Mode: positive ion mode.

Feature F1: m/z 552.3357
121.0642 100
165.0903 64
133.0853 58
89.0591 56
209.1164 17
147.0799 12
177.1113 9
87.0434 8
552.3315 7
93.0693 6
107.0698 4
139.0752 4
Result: Likely OCCOCCOCCOCCOCCOCCOCCOCCOCCOCCOc1ccccc1 (C26H46O11, [M+NH4]+). Class: Phenol ethers. Confidence 0.74. It comes off at 6.3 min.
Structure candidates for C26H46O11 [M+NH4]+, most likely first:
OCCOCCOCCOCCOCCOCCOCCOCCOCCOCCOc1ccccc1, p=0.74
something else, p=0.26
Peak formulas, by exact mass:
87.0434 C4H7O2+
89.0591 C4H9O2+ (*CCOCCO)
93.0693 C7H9+
107.0698 C4H11O3+ (*OCCOCCO)
121.0642 C8H9O+ (*CCOc1ccccc1)
133.0853 C6H13O3+ (*CCOCCOCCO)
139.0752 C8H11O2+ (*OCCOc1ccccc1)
147.0799 C10H11O+
165.0903 C10H13O2+ (*CCOCCOc1ccccc1)
177.1113 C8H17O4+ (*CCOCCOCCOCCO)
209.1164 C12H17O3+ (*CCOCCOCCOc1ccccc1)
552.3315 precursor

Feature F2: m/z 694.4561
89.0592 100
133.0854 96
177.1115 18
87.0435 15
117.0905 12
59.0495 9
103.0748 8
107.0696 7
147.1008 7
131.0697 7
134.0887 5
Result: Ion C31H68NO15+, likely [M+NH4]+ of C31H64O15; structure open. Class: Organooxygen compounds. Confidence 0.85. It comes off at 5.3 min.
Peak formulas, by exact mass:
59.0495 C3H7O+
87.0435 C4H7O2+
89.0592 C4H9O2+
103.0748 C5H11O2+
107.0696 C4H11O3+
117.0905 C6H13O2+
131.0697 C6H11O3+
133.0854 C6H13O3+
147.1008 C7H15O3+
177.1115 C8H17O4+

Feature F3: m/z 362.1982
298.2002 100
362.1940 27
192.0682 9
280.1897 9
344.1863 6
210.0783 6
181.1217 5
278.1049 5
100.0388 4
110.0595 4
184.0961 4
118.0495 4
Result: Ion formula probably C17H32NO5S+. A better scan would help confirm this. Confidence 0.79. It comes off at 5.5 min.
Peak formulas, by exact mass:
100.0388 C4H6NO2+
110.0595 C6H8NO+
118.0495 C4H8NO3+
181.1217 C11H17O2+
184.0961 C9H14NO3+
192.0682 C7H14NO3S+
210.0783 C7H16NO4S+
278.1049 C11H20NO5S+
280.1897 C16H26NO3+
298.2002 C16H28NO4+
362.1940 precursor

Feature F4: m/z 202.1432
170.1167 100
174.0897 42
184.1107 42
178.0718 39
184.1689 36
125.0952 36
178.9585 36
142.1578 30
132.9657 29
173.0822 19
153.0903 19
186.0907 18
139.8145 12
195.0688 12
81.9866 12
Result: Ion formula probably C10H20NO3+. It comes off at 4.9 min.

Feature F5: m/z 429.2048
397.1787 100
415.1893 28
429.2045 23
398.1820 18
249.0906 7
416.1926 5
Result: Neutral losses: CH4O to 397.1787. Candidate ion formulas, none certain: C28H29O4+ (72% of fragment height). If right, neutral C28H28O4, [M+H]+. Under C28H29O4+: assigned ions: 415.1893 C27H27O4+, 397.1787 C27H25O3+, 249.0906 C17H13O2+. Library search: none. It comes off at 6.1 min.

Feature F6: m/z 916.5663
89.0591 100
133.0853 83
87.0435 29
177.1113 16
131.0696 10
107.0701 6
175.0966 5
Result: Likely OCCOCCOCCOCCOCCOCCOCCOCCOCCOCCOCCOCCOCCOCCOCCOCCOCCOCCOCCOCCO (C40H82O21, [M+NH4]+). Class: Organooxygen compounds. Confidence 0.76. It comes off at 5.0 min.
Structure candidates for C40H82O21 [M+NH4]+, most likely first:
OCCOCCOCCOCCOCCOCCOCCOCCOCCOCCOCCOCCOCCOCCOCCOCCOCCOCCOCCOCCO, p=0.76
something else, p=0.24
Peak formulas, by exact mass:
87.0435 C4H7O2+
89.0591 C4H9O2+ (*CCOCCO)
107.0701 C4H11O3+ (*OCCOCCO)
131.0696 C6H11O3+
133.0853 C6H13O3+ (*CCOCCOCCO)
175.0966 C8H15O4+
177.1113 C8H17O4+ (*CCOCCOCCOCCO)

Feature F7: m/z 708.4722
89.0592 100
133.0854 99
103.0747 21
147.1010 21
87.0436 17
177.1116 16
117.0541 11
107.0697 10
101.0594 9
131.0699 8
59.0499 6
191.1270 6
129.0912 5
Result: Ion C32H70NO15+, likely [M+NH4]+ of C32H66O15; structure open. Class: Organooxygen compounds. Confidence 0.84. It comes off at 5.6 min.
Peak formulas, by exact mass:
87.0436 C4H7O2+
89.0592 C4H9O2+
101.0594 C5H9O2+
103.0747 C5H11O2+
107.0697 C4H11O3+
117.0541 C5H9O3+
129.0912 C7H13O2+
131.0699 C6H11O3+
133.0854 C6H13O3+
147.1010 C7H15O3+
177.1116 C8H17O4+
191.1270 C9H19O4+

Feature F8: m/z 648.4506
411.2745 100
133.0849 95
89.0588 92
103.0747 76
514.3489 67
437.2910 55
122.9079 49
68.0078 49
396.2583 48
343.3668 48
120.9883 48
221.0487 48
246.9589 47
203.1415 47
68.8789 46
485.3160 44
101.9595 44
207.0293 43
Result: Composition C30H66NO13+; not identified further. A better scan would help confirm this. It comes off at 6.2 min.

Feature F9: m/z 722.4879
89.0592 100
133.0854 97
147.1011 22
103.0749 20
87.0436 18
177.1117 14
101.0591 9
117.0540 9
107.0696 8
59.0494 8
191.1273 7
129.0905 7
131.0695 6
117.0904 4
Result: Low-mass fragments fit 147.1011 C7H15O3+, 133.0854 C6H13O3+, 131.0695 C6H11O3+, 129.0905 C7H13O2+, 117.0540 C5H9O3+, 107.0696 C4H11O3+, 103.0749 C5H11O2+, 101.0591 C5H9O2+, 89.0592 C4H9O2+, 87.0436 C4H7O2+. Commonly read as 133.0854 (polyethylene glycol unit), 89.0592 (polyethylene glycol unit), though other structures fit. No confident formula. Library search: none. It comes off at 6.0 min.

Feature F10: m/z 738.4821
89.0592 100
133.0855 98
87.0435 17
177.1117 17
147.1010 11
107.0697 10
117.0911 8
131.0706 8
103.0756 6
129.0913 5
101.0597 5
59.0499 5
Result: Ion C33H72NO16+, likely [M+NH4]+ of C33H68O16; structure open. Class: Organooxygen compounds. Confidence 0.81. It comes off at 5.4 min.
Structure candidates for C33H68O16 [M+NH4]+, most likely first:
CCCOCCOCCOCCOCCOCCOCCOCCOCCOCCOCCOCCOCCOCCOCCOCCO, p=0.20
something else, p=0.80
Peak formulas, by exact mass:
87.0435 C4H7O2+
89.0592 C4H9O2+
101.0597 C5H9O2+
103.0756 C5H11O2+
107.0697 C4H11O3+
117.0911 C6H13O2+
129.0913 C7H13O2+
131.0706 C6H11O3+
133.0855 C6H13O3+
147.1010 C7H15O3+
177.1117 C8H17O4+

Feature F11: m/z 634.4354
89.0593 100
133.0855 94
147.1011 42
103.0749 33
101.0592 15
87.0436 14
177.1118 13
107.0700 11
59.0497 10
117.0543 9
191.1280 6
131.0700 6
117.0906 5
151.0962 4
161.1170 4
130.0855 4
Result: Ion C29H64NO13+, likely [M+NH4]+ of C29H60O13; structure open. Class: Organooxygen compounds. Confidence 0.86. It comes off at 5.9 min.
Structure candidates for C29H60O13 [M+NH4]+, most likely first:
CCCCOCCOCCOCCOCCOCCOCCOCCOCCOCCOCCOCCOCCOC, p=0.13
something else, p=0.87
Peak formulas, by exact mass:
59.0497 C3H7O+
87.0436 C4H7O2+
89.0593 C4H9O2+
101.0592 C5H9O2+
103.0749 C5H11O2+
107.0700 C4H11O3+
117.0543 C5H9O3+
117.0906 C6H13O2+
131.0700 C6H11O3+
133.0855 C6H13O3+
147.1011 C7H15O3+
151.0962 C6H15O4+
161.1170 C8H17O3+
177.1118 C8H17O4+

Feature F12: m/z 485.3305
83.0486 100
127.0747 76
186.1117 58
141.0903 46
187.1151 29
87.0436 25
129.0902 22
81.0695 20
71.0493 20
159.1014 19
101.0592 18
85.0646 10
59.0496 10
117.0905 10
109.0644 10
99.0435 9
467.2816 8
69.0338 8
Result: Ion C23H49O10+, likely [M+H]+ of C23H48O10; structure open. A better scan would help confirm this. Confidence 0.86. It comes off at 5.5 min.
Peak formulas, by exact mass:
59.0496 C3H7O+
69.0338 C4H5O+
71.0493 C4H7O+
81.0695 C6H9+
83.0486 C5H7O+
85.0646 C5H9O+
87.0436 C4H7O2+
99.0435 C5H7O2+
101.0592 C5H9O2+
109.0644 C7H9O+
117.0905 C6H13O2+
127.0747 C7H11O2+
129.0902 C7H13O2+
141.0903 C8H13O2+
159.1014 C8H15O3+

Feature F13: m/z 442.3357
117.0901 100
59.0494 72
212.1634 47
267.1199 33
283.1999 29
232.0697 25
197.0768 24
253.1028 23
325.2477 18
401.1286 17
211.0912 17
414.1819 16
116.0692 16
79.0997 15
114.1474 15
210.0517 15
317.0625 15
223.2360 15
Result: Ion formula probably C21H48NO8+. It comes off at 6.4 min.

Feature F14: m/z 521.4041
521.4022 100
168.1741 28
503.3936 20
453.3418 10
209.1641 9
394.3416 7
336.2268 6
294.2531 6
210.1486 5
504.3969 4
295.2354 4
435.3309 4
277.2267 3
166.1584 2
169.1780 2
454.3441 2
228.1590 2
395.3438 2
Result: Ion C29H53N4O4+, likely [M+H]+ of C29H52N4O4; structure open. Confidence 0.80. It comes off at 6.3 min.
Peak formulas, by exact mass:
166.1584 C11H20N+
168.1741 C11H22N+
209.1641 C12H21N2O+
210.1486 C12H20NO2+
228.1590 C12H22NO3+
277.2267 C17H29N2O+
294.2531 C17H32N3O+
336.2268 C18H30N3O3+
394.3416 C23H44N3O2+
435.3309 C24H43N4O3+
453.3418 C24H45N4O4+
503.3936 C29H51N4O3+
521.4022 precursor

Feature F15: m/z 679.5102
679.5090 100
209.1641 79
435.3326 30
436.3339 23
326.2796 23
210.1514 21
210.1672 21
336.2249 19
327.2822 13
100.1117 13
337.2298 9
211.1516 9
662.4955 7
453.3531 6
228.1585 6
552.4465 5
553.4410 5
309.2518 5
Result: [M+H]+ of C36H66N6O6; best candidate, uncertain: O=C1CCCCC(=O)NCCCCCCNC(=O)CCCCC(=O)NCCCCCCNC(=O)CCCCC(=O)NCCCCCCN1. Confidence 0.55. It comes off at 4.8 min.
Structure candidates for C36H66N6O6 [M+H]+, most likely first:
O=C1CCCCC(=O)NCCCCCCNC(=O)CCCCC(=O)NCCCCCCNC(=O)CCCCC(=O)NCCCCCCN1, p=0.55
something else, p=0.45
Peak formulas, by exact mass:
100.1117 C6H14N+
209.1641 C12H21N2O+
228.1585 C12H22NO3+
309.2518 C18H33N2O2+
435.3326 C26H45NO4+•
453.3531 C23H45N6O3+
552.4465 C30H58N5O4+
553.4410 C29H57N6O4+
679.5090 precursor

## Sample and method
Source given for the study: environmental samples
Instrument: LTQ Orbitrap Elite
Run details: material: sea spray aerosol on filter
Project: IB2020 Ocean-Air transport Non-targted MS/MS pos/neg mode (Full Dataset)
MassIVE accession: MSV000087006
